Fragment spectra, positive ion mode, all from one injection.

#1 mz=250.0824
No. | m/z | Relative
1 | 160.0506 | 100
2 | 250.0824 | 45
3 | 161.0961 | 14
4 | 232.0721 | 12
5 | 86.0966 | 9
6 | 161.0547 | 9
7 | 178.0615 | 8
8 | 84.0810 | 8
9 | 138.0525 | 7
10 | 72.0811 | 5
Ion formula probably C11H12N3O4+. This scan alone may not settle the call. Confidence 0.80. Eluted at 1.1 min.
Peak assignments: 160.0506 C8H6N3O+ | 178.0615 C8H8N3O2+ | 232.0721 C11H10N3O3+ | 250.0824 C11H12N3O4+ (precursor)

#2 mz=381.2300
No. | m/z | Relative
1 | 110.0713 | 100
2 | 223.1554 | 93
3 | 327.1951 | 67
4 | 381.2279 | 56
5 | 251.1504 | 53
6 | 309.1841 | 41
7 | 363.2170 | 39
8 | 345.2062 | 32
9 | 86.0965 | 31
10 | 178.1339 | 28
Small ions: 86.0965 C5H12N+. Possible markers: 86.0965 (leucine or isoleucine immonium). Ranked ion formulas (unconfirmed): C22H29N4O2+, score 0.16. Eluted at 1.6 min.

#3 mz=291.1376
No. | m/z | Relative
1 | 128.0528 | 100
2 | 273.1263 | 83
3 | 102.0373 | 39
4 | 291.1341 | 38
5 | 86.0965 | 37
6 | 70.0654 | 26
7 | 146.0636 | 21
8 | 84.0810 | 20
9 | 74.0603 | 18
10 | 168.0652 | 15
Ion formula probably C12H23N2O4S+. This ion alone may not settle the call. Confidence 0.76. Eluted at 1.2 min.
Peak assignments: 70.0654 C4H8N+ | 74.0603 C3H8NO+ | 84.0810 C5H10N+ | 86.0965 C5H12N+ | 102.0373 C4H8NS+ | 128.0528 C6H10NS+ | 146.0636 C6H12NOS+ | 168.0652 C8H10NO3+ | 273.1263 C12H21N2O3S+ | 291.1341 C12H23N2O4S+ (precursor)

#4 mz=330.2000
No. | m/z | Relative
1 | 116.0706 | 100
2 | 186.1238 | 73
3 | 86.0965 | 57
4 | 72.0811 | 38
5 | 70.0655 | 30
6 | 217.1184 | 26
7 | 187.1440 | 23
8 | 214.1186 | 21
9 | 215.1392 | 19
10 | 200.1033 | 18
[M+H]+ of C15H27N3O5; a weak lead is Ile-Thr-Pro, CCC(C)C(N)C(=O)NC(C(=O)N1CCCC1C(=O)O)C(C)O or something close to it. Class: Carboxylic acids and derivatives. Confidence 0.50. Eluted at 1.1 min.
Peak assignments: 70.0655 C4H8N+ | 72.0811 C4H10N+ | 86.0965 C5H12N+ | 116.0706 C5H10NO2+ | 186.1238 C8H16N3O2+ | 187.1440 C9H19N2O2+ | 200.1033 C8H14N3O3+ | 214.1186 C9H16N3O3+ | 215.1392 C10H19N2O3+ | 217.1184 C9H17N2O4+
Possible structures for C15H27N3O5 [M+H]+ (probability): Ile-Thr-Pro, CCC(C)C(N)C(=O)NC(C(=O)N1CCCC1C(=O)O)C(C)O, p=9% | Leu-Thr-Pro, CC(C)CC(N)C(=O)NC(C(=O)N1CCCC1C(=O)O)C(C)O, p=7% | something else, p=84%

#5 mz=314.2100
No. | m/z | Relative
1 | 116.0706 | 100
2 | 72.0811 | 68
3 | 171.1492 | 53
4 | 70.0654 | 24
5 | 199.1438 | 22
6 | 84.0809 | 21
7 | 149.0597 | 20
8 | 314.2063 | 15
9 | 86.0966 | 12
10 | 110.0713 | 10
C15H28N3O4+; most likely C15H27N3O4 as [M+H]+. No structure assigned. Confidence 0.77. Eluted at 1.1 min.
Peak assignments: 70.0654 C4H8N+ | 72.0811 C4H10N+ | 84.0809 C5H10N+ | 86.0966 C5H12N+ | 110.0713 C5H8N3+ | 116.0706 C5H10NO2+ | 149.0597 C9H9O2+ | 171.1492 C9H19N2O+ | 199.1438 C10H19N2O2+ | 314.2063 C15H28N3O4+ (precursor)

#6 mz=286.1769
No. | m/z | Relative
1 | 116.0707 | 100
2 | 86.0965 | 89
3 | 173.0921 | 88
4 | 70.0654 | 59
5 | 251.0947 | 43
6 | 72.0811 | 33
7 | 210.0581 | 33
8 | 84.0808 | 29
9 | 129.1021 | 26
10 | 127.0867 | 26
Small ions: 116.0707 C5H10NO2+, 86.0965 C5H12N+, 84.0808 C5H10N+, 72.0811 C4H10N+, 70.0654 C4H8N+. Possible markers: 86.0965 (leucine or isoleucine immonium), 84.0808 (lysine or pipecolate immonium), 70.0654 (proline immonium). Ranked ion formulas (unconfirmed): C13H24N3O4+, score 0.09. Eluted at 1.3 min.

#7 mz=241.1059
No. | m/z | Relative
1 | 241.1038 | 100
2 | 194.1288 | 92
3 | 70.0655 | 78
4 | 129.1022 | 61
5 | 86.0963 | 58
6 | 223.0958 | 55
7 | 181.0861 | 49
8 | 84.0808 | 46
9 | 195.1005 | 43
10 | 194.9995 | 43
Mass differences fit H2O to 223.0958, CH2O2 to 195.1005, C2H4O2 to 181.0861. Small ions: 86.0963 C5H12N+, 84.0808 C5H10N+, 70.0655 C4H8N+. Possible markers: 86.0963 (leucine or isoleucine immonium), 84.0808 (lysine or pipecolate immonium), 70.0655 (proline immonium). Eluted at 1.1 min.

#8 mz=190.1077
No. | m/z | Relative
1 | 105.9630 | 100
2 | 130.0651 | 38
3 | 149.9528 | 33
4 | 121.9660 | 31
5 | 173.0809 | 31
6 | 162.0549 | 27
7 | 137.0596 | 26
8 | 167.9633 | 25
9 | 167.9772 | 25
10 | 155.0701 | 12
C8H16NO4+; most likely C8H12O4 as [M+NH4]+. No structure assigned. Some main peaks are unassigned, so the spectrum may be mixed. Eluted at 1.4 min.

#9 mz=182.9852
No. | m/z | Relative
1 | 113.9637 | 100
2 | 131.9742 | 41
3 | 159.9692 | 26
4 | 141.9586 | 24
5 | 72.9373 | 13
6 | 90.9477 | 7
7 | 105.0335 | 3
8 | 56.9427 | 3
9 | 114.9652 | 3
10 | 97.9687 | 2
Reads as inorganic or metal-containing ion. Confidence 0.80. Eluted at 1.1 min.

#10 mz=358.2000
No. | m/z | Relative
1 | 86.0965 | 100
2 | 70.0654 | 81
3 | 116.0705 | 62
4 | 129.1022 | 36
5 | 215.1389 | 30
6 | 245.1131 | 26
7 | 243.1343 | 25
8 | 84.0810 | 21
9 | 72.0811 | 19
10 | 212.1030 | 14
C16H28N3O6+; most likely C16H27N3O6 as [M+H]+. No structure assigned. This scan alone may not settle the call. Confidence 0.82. Eluted at 1.1 min.
Peak assignments: 70.0654 C4H8N+ | 72.0811 C4H10N+ | 84.0810 C5H10N+ | 86.0965 C5H12N+ | 116.0705 C5H10NO2+ | 129.1022 C6H13N2O+ | 212.1030 C9H14N3O3+ | 215.1389 C10H19N2O3+ | 243.1343 C11H19N2O4+ | 245.1131 C10H17N2O5+
Possible structures for C16H27N3O6 [M+H]+ (probability): Ile-Glu-Pro, CCC(C)C(N)C(=O)NC(CCC(=O)O)C(=O)N1CCCC1C(=O)O, p=21% | Leu-Glu-Pro, CC(C)CC(N)C(=O)NC(CCC(=O)O)C(=O)N1CCCC1C(=O)O, p=6% | something else, p=73%

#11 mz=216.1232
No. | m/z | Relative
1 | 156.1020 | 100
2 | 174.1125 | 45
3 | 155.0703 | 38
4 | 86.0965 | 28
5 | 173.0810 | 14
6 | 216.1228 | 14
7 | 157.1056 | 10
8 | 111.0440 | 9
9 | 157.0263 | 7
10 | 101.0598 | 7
C10H18NO4+; most likely C10H17NO4 as [M+H]+. No structure assigned. Confidence 0.86. Eluted at 1.3 min.
Peak assignments: 86.0965 C5H12N+ | 101.0598 C5H9O2+ | 111.0440 C6H7O2+ | 155.0703 C8H11O3+ | 156.1020 C8H14NO2+ | 173.0810 C8H13O4+ | 174.1125 C8H16NO3+ | 216.1228 C10H18NO4+ (precursor)

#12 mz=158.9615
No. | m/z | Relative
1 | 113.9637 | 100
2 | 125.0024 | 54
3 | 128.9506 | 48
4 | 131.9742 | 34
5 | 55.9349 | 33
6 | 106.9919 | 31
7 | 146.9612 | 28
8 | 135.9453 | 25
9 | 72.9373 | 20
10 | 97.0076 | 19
Reads as inorganic or metal-containing ion. Confidence 0.80. Eluted at 1.5 min.

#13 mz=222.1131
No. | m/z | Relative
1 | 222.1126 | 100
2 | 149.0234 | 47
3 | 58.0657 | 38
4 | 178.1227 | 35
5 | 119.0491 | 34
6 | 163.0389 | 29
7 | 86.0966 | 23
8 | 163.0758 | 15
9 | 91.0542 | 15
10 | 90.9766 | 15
C12H16NO3+; most likely C12H15NO3 as [M+H]+. No structure assigned. Confidence 0.79. Eluted at 1.3 min.
Peak assignments: 58.0657 C3H8N+ | 86.0966 C5H12N+ | 91.0542 C7H7+ | 119.0491 C8H7O+ | 149.0234 C8H5O3+ | 163.0389 C9H7O3+ | 163.0758 C10H11O2+ | 178.1227 C11H16NO+ | 222.1126 C12H16NO3+ (precursor)

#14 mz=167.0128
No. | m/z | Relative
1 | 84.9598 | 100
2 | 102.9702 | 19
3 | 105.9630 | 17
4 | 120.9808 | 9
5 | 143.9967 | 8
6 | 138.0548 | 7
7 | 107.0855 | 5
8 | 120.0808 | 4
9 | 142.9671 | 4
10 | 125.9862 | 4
Reads as inorganic or metal-containing ion. Confidence 0.80. Eluted at 1.4 min.

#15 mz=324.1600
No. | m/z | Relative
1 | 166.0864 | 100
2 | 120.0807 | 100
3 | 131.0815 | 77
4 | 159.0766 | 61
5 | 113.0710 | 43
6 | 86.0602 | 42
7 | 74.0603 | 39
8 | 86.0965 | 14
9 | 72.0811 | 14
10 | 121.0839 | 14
Small ions: 120.0807 C8H10N+, 113.0710 C5H9N2O+, 86.0965 C5H12N+, 86.0602 C4H8NO+, 74.0603 C3H8NO+, 72.0811 C4H10N+. Possible markers: 120.0807 (phenylalanine immonium). Eluted at 1.3 min.

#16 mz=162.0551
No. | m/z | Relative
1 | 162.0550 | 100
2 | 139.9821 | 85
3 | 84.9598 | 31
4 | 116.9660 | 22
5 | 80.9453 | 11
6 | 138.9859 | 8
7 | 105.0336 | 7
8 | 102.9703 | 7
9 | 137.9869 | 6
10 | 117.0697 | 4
Reads as magnesium adduct ion (MgC3H12N3OS+). Confidence 0.56. Eluted at 1.2 min.

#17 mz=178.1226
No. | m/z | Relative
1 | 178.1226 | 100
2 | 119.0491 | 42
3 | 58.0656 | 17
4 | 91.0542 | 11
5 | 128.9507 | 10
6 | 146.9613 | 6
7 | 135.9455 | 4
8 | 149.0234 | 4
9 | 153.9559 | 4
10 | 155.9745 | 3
[M]+ of C11H16NO; best candidate, uncertain: trimethyl(phenacyl)azanium, C[N+](C)(C)CC(=O)c1ccccc1. Confidence 0.61. Eluted at 1.8 min.
Peak assignments: 58.0656 C3H8N+ | 91.0542 C7H7+ | 119.0491 C8H7O+ | 178.1226 C11H16NO+ (precursor)
Possible structures for C11H16NO [M]+ (probability): trimethyl(phenacyl)azanium, C[N+](C)(C)CC(=O)c1ccccc1, p=61% | something else, p=39%

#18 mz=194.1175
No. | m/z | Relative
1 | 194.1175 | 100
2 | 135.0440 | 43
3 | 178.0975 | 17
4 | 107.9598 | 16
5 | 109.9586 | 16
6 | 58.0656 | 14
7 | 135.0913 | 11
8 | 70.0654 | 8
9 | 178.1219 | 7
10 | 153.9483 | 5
C11H16NO2+; most likely C11H15NO2 as [M+H]+. No structure assigned. Confidence 0.86. Eluted at 1.1 min.
Peak assignments: 58.0656 C3H8N+ | 70.0654 C4H8N+ | 135.0440 C8H7O2+ | 178.0975 C11H14O2+• | 194.1175 C11H16NO2+ (precursor)

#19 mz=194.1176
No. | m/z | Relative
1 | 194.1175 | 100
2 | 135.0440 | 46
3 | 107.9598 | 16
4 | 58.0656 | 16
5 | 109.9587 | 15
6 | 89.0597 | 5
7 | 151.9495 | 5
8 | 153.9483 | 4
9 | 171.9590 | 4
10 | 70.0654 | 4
C11H16NO2+; most likely C11H15NO2 as [M+H]+. No structure assigned. Confidence 0.88. Eluted at 1.3 min.
Peak assignments: 58.0656 C3H8N+ | 70.0654 C4H8N+ | 135.0440 C8H7O2+ | 194.1175 C11H16NO2+ (precursor)

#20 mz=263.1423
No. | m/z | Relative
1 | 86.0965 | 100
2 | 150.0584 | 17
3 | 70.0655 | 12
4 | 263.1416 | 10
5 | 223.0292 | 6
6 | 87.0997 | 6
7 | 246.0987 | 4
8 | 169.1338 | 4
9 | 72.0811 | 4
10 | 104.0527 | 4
Likely Leu-met, CSCCC(NC(=O)C(N)CC(C)C)C(=O)O or a close isomer (C11H22N2O3S, [M+H]+). Class: Carboxylic acids and derivatives. Confidence 0.74. Eluted at 1.3 min.
Peak assignments: 70.0655 C4H8N+ | 86.0965 C5H12N+ | 150.0584 C5H12NO2S+ | 263.1416 C11H23N2O3S+ (precursor)
Possible structures for C11H22N2O3S [M+H]+ (probability): Leu-met, CSCCC(NC(=O)C(N)CC(C)C)C(=O)O, p=18% | H-Ile-Met-OH, CCC(C)C(N)C(=O)NC(CCSC)C(=O)O, p=10% | something else, p=72%

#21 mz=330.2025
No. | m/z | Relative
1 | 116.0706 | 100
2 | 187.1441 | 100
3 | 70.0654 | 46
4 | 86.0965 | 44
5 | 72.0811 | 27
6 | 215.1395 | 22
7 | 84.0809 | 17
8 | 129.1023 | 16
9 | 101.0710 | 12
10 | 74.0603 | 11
C15H28N3O5+; most likely C15H27N3O5 as [M+H]+. No structure assigned. Class: Carboxylic acids and derivatives. Confidence 0.97. Eluted at 1.5 min.
Peak assignments: 70.0654 C4H8N+ | 72.0811 C4H10N+ | 74.0603 C3H8NO+ | 84.0809 C5H10N+ | 86.0965 C5H12N+ | 101.0710 C4H9N2O+ | 116.0706 C5H10NO2+ | 129.1023 C6H13N2O+ | 187.1441 C9H19N2O2+ | 215.1395 C10H19N2O3+
Possible structures for C15H27N3O5 [M+H]+ (probability): Thr-Ile-Pro, CCC(C)C(NC(=O)C(N)C(C)O)C(=O)N1CCCC1C(=O)O, p=17% | Thr-Leu-Pro, CC(C)CC(NC(=O)C(N)C(C)O)C(=O)N1CCCC1C(=O)O, p=9% | something else, p=74%

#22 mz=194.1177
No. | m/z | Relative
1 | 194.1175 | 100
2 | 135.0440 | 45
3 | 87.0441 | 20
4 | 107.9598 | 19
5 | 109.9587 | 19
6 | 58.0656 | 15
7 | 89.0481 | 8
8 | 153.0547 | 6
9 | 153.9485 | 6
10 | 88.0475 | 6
C11H16NO2+; most likely C11H15NO2 as [M+H]+. No structure assigned. Confidence 0.85. Eluted at 1.7 min.
Peak assignments: 58.0656 C3H8N+ | 87.0441 C4H7O2+ | 135.0440 C8H7O2+ | 194.1175 C11H16NO2+ (precursor)

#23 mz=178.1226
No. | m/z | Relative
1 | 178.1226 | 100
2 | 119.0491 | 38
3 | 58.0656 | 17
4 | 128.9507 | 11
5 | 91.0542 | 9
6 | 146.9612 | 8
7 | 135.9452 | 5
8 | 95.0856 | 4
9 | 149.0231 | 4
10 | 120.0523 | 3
[M]+ of C11H16NO; a weak lead is trimethyl(phenacyl)azanium, C[N+](C)(C)CC(=O)c1ccccc1 or something close to it. Confidence 0.51. Eluted at 1.2 min.
Peak assignments: 58.0656 C3H8N+ | 91.0542 C7H7+ | 95.0856 C7H11+ | 119.0491 C8H7O+ | 178.1226 C11H16NO+ (precursor)
Possible structures for C11H16NO [M]+ (probability): trimethyl(phenacyl)azanium, C[N+](C)(C)CC(=O)c1ccccc1, p=36% | something else, p=64%

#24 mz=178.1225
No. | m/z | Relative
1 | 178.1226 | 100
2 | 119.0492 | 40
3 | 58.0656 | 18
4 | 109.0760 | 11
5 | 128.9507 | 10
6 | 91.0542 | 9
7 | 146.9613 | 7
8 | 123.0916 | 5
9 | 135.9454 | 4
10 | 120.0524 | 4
[M]+ of C11H16NO; best candidate, uncertain: trimethyl(phenacyl)azanium, C[N+](C)(C)CC(=O)c1ccccc1. Confidence 0.60. Eluted at 1.4 min.
Peak assignments: 58.0656 C3H8N+ | 91.0542 C7H7+ | 119.0492 C8H7O+ | 178.1226 C11H16NO+ (precursor)
Possible structures for C11H16NO [M]+ (probability): trimethyl(phenacyl)azanium, C[N+](C)(C)CC(=O)c1ccccc1, p=60% | something else, p=40%

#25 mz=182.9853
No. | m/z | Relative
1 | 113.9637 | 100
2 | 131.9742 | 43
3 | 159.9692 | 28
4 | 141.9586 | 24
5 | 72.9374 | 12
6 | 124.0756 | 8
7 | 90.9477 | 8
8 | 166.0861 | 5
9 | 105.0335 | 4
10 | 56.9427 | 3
Reads as inorganic or metal-containing ion. Confidence 0.80. Eluted at 1.4 min.

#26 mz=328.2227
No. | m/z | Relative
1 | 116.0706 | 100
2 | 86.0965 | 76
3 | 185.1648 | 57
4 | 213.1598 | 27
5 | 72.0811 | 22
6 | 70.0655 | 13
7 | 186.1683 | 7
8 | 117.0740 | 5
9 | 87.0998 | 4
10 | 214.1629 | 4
[M+H]+ of C16H29N3O4; a weak lead is Leu-Val-Pro, CC(C)CC(N)C(=O)NC(C(=O)N1CCCC1C(=O)O)C(C)C or something close to it. Class: Carboxylic acids and derivatives. Confidence 0.52. Eluted at 1.6 min.
Peak assignments: 70.0655 C4H8N+ | 72.0811 C4H10N+ | 86.0965 C5H12N+ | 116.0706 C5H10NO2+ | 185.1648 C10H21N2O+ | 213.1598 C11H21N2O2+
Possible structures for C16H29N3O4 [M+H]+ (probability): Ile-Val-Pro, CCC(C)C(N)C(=O)NC(C(=O)N1CCCC1C(=O)O)C(C)C, p=10% | Val-Ile-Pro, CCC(C)C(NC(=O)C(N)C(C)C)C(=O)N1CCCC1C(=O)O, p=8% | Leu-Val-Pro, CC(C)CC(N)C(=O)NC(C(=O)N1CCCC1C(=O)O)C(C)C, p=6% | Val-Leu-Pro, CC(C)CC(NC(=O)C(N)C(C)C)C(=O)N1CCCC1C(=O)O, p=4% | something else, p=72%

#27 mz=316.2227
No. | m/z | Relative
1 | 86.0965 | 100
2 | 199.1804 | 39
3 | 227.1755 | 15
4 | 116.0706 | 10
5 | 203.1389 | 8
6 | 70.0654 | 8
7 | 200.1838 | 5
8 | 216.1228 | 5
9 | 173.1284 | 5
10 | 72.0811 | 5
C15H30N3O4+; most likely C15H29N3O4 as [M+H]+. No structure assigned. This scan alone may not settle the call. Confidence 0.84. Eluted at 1.5 min.
Peak assignments: 70.0654 C4H8N+ | 72.0811 C4H10N+ | 86.0965 C5H12N+ | 116.0706 C5H10NO2+ | 173.1284 C8H17N2O2+ | 199.1804 C11H23N2O+ | 203.1389 C9H19N2O3+ | 216.1228 C10H18NO4+ | 227.1755 C12H23N2O2+

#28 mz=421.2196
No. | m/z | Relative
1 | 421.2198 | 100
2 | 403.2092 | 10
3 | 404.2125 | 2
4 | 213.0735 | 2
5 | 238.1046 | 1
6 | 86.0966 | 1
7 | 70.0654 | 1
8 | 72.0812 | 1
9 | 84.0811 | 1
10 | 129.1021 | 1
Ion formula probably C21H34NaO7+. This scan alone may not settle the call. Confidence 0.71. Eluted at 1.6 min.
Peak assignments: 213.0735 C8H14NaO5+ | 403.2092 C21H32NaO6+ | 421.2198 C21H34NaO7+ (precursor)

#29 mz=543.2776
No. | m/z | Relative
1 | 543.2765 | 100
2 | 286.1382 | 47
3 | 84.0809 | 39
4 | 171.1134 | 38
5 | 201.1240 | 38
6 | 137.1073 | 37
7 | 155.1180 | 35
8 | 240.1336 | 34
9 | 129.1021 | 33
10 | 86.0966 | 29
Ion formula probably C23H39N6O9+. This spectrum alone may not be enough to confirm it. Confidence 0.53. Eluted at 1.2 min.
Peak assignments: 84.0809 C5H10N+ | 86.0966 C5H12N+ | 129.1021 C6H13N2O+ | 137.1073 C8H13N2+ | 155.1180 C8H15N2O+ | 171.1134 C8H15N2O2+ | 201.1240 C9H17N2O3+ | 240.1336 C11H18N3O3+ | 543.2765 C23H39N6O9+ (precursor)

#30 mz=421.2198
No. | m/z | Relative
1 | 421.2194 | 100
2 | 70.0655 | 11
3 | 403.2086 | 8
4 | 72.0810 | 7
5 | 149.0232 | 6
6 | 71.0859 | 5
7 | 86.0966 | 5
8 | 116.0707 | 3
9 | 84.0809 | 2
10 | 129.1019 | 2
Mass differences fit H2O to 403.2086. Small ions: 116.0707 C5H10NO2+, 86.0966 C5H12N+, 84.0809 C5H10N+, 72.0810 C4H10N+, 71.0859 C5H11+, 70.0655 C4H8N+. Possible markers: 86.0966 (leucine or isoleucine immonium), 84.0809 (lysine or pipecolate immonium), 70.0655 (proline immonium). Ranked ion formulas (unconfirmed): C18H33N2O9+, score 0.13. Eluted at 1.5 min.

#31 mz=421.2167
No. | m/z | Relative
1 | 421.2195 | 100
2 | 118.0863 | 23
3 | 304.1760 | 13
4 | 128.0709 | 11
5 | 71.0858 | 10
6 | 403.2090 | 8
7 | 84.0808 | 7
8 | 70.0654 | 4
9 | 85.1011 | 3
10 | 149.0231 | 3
Ranked ion formulas (unconfirmed): C18H33N2O9+, score 0.73. The first would be C18H32N2O9 as [M+H]+. Under C18H33N2O9+: fragments: 403.2090 C18H31N2O8+, 304.1760 C14H26NO6+, 149.0231 C8H5O3+, 128.0709 C6H10NO2+, 118.0863 C5H12NO2+, 85.1011 C6H13+, 84.0808 C5H10N+, 71.0858 C5H11+, 70.0654 C4H8N+. Eluted at 1.1 min.

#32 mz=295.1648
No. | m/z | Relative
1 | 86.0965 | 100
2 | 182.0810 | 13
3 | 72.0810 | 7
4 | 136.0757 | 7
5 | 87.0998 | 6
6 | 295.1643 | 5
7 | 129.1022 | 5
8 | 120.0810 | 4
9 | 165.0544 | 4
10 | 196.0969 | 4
[M+H]+ of C15H22N2O4; a weak lead is H-Leu-Tyr-OH, CC(C)CC(N)C(=O)NC(Cc1ccc(O)cc1)C(=O)O or something close to it. Class: Carboxylic acids and derivatives. Confidence 0.63. Eluted at 1.3 min.
Peak assignments: 72.0810 C4H10N+ | 86.0965 C5H12N+ | 120.0810 C8H10N+ | 129.1022 C6H13N2O+ | 136.0757 C8H10NO+ | 165.0544 C9H9O3+ | 182.0810 C9H12NO3+ | 295.1643 C15H23N2O4+ (precursor)
Possible structures for C15H22N2O4 [M+H]+ (probability): H-Leu-Tyr-OH, CC(C)CC(N)C(=O)NC(Cc1ccc(O)cc1)C(=O)O, p=63% | Ile-Tyr, CCC(C)C(N)C(=O)NC(Cc1ccc(O)cc1)C(=O)O, p=11% | something else, p=26%

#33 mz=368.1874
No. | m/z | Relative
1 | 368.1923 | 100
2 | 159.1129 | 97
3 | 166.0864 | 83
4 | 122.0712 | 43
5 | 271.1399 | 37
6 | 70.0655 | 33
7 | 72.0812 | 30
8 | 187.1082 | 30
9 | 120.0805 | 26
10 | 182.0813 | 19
Small ions: 120.0805 C8H10N+, 72.0812 C4H10N+, 70.0655 C4H8N+. Possible markers: 120.0805 (phenylalanine immonium), 70.0655 (proline immonium). Eluted at 1.2 min.

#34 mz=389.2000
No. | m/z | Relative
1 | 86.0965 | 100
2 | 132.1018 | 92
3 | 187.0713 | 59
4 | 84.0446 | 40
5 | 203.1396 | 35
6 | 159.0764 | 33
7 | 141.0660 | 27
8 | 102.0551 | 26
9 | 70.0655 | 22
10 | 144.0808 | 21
C16H29N4O7+; most likely C16H28N4O7 as [M+H]+. No structure assigned. This scan alone may not settle the call. Confidence 0.72. Eluted at 1.3 min.
Peak assignments: 70.0655 C4H8N+ | 84.0446 C4H6NO+ | 86.0965 C5H12N+ | 102.0551 C4H8NO2+ | 132.1018 C6H14NO2+ | 141.0660 C6H9N2O2+ | 144.0808 C10H10N+ | 159.0764 C6H11N2O3+ | 187.0713 C7H11N2O4+ | 203.1396 C9H19N2O3+

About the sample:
Source: Rattus norvegicus
MS platform: Q Exactive
Material: feces
Title: ONR RatStudy
